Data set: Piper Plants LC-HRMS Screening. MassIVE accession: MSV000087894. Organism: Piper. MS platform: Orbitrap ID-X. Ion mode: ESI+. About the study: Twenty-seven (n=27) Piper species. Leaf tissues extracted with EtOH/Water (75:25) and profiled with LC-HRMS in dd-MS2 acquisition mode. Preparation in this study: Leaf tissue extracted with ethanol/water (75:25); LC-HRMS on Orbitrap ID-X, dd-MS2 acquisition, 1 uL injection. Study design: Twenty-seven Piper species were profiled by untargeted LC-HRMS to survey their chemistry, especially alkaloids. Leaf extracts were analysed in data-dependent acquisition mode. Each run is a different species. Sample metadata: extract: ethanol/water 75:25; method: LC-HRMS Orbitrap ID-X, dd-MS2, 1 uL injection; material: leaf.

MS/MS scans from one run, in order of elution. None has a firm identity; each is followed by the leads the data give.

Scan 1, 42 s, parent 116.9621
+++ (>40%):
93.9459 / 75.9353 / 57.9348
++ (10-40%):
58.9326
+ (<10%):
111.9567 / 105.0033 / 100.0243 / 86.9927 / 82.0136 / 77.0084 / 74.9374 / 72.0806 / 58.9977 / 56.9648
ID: Likely inorganic or metal-containing ion.

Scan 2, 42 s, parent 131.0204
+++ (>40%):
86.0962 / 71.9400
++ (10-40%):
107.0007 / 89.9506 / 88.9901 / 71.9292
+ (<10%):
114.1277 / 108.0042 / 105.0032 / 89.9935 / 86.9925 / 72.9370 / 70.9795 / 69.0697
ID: No confident formula. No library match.

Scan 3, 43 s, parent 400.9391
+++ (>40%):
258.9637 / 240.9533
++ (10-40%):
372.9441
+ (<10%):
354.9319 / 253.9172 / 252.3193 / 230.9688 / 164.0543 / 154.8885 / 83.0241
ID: Likely inorganic or metal-containing ion.

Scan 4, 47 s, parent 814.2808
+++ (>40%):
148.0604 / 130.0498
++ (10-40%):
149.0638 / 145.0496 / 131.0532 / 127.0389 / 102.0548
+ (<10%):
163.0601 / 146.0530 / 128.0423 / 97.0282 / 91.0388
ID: Fragments with one fitting formula: 163.0601 C6H11O5+, 148.0604 C5H10NO4+, 145.0496 C6H9O4+, 130.0498 C5H8NO3+, 127.0389 C6H7O3+, 102.0548 C4H8NO2+, 97.0282 C5H5O2+, 91.0388 C3H7O3+. No confident formula. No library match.

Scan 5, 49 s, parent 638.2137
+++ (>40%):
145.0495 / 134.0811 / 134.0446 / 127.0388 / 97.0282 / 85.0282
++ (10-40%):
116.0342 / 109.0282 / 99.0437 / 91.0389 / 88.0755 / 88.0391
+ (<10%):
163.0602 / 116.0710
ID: Best ion formula, uncertain: C22H40NO20+.
Fragment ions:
m/z 85.0282 C4H5O2+
m/z 91.0389 C3H7O3+
m/z 97.0282 C5H5O2+
m/z 99.0437 C5H7O2+
m/z 109.0282 C6H5O2+
m/z 127.0388 C6H7O3+
m/z 145.0495 C6H9O4+
m/z 163.0602 C6H11O5+

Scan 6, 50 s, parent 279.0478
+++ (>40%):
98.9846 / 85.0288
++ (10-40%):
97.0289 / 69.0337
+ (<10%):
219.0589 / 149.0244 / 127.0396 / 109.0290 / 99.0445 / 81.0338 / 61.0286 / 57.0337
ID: Tentatively O=P(O)(O)OC(O)C(O)C(O)C(O)C(O)CO (C6H15O10P, [M+H]+).
Ranked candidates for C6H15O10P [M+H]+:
0.54 O=P(O)(O)OC(O)C(O)C(O)C(O)C(O)CO
0.46 not listed
Fragment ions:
m/z 57.0337 C3H5O+
m/z 61.0286 C2H5O2+
m/z 69.0337 C4H5O+
m/z 85.0288 C4H5O2+
m/z 97.0289 C5H5O2+
m/z 98.9846 H4O4P+
m/z 109.0290 C6H5O2+
m/z 127.0396 C6H7O3+

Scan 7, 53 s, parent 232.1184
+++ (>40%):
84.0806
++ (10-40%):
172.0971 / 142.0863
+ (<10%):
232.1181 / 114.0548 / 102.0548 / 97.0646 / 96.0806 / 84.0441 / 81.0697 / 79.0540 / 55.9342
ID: Ion C10H18NO5+, likely [M+H]+ of C10H17NO5; structure open.
Fragment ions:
m/z 79.0540 C6H7+
m/z 84.0441 C4H6NO+
m/z 84.0806 C5H10N+
m/z 102.0548 C4H8NO2+
m/z 142.0863 C7H12NO2+
m/z 172.0971 C8H14NO3+
m/z 232.1181 C10H18NO5+ precursor

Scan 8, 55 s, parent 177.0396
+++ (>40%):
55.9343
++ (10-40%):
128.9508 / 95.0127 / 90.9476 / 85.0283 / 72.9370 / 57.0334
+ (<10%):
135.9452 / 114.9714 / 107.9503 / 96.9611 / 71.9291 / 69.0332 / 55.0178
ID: The ion is C6H9O6+. Some main peaks are unassigned, so the spectrum may be mixed.

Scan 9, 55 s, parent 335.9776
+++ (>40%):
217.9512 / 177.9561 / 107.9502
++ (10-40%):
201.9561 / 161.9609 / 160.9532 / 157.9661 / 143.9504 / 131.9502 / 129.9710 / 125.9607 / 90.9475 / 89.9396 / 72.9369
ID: Likely inorganic or metal-containing ion.

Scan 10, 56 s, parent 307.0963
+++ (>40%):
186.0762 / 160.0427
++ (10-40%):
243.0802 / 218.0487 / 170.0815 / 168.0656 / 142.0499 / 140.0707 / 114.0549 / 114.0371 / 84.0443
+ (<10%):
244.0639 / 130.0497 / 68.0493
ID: Ion C11H19N2O6S+, likely [M+H]+ of C11H18N2O6S; structure open.
Fragment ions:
m/z 68.0493 C4H6N+
m/z 84.0443 C4H6NO+
m/z 114.0371 C5H8NS+
m/z 114.0549 C5H8NO2+
m/z 130.0497 C5H8NO3+
m/z 140.0707 C7H10NO2+
m/z 142.0499 C6H8NO3+
m/z 160.0427 C6H10NO2S+
m/z 168.0656 C8H10NO3+
m/z 170.0815 C8H12NO3+
m/z 186.0762 C8H12NO4+
m/z 218.0487 C8H12NO4S+
m/z 243.0802 C10H15N2O3S+
m/z 244.0639 C10H14NO4S+

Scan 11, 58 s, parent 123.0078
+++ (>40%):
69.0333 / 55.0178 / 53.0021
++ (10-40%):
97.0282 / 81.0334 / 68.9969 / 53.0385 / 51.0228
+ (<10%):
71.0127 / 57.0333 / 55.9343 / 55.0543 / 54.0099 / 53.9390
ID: Best ion formula, uncertain: C6H3O3+.
Fragment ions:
m/z 51.0228 C4H3+
m/z 53.0021 C3HO+
m/z 68.9969 C3HO2+

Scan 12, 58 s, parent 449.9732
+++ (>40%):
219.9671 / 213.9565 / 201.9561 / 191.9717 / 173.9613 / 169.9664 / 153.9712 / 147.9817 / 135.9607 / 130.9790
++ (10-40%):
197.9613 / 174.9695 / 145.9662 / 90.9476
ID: Likely inorganic or metal-containing ion.

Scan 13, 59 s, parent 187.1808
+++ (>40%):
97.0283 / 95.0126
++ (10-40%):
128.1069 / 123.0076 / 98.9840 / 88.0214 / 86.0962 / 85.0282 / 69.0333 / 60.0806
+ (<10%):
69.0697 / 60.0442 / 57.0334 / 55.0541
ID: Best ion formula, uncertain: C10H23N2O+. This spectrum alone may not be enough to confirm it. Some main peaks are unassigned, so the spectrum may be mixed.

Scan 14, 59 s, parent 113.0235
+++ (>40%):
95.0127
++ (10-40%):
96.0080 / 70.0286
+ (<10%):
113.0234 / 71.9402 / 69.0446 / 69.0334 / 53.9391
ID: Tentatively 2-Furoic acid, O=C(O)c1ccco1 or a related isomer (C5H4O3, [M+H]+).
Ranked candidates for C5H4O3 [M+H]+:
0.40 2-Furoic acid, O=C(O)c1ccco1
0.03 3-Furoic acid, O=C(O)c1ccoc1
0.57 not listed
Fragment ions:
m/z 95.0127 C5H3O2+
m/z 113.0234 C5H5O3+ precursor

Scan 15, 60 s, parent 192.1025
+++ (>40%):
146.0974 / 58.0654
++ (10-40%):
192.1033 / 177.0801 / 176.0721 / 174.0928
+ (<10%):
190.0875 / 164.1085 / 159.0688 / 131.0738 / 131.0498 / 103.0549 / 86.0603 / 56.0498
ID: The ion is C11H14NO2+. This scan alone may not settle the call.
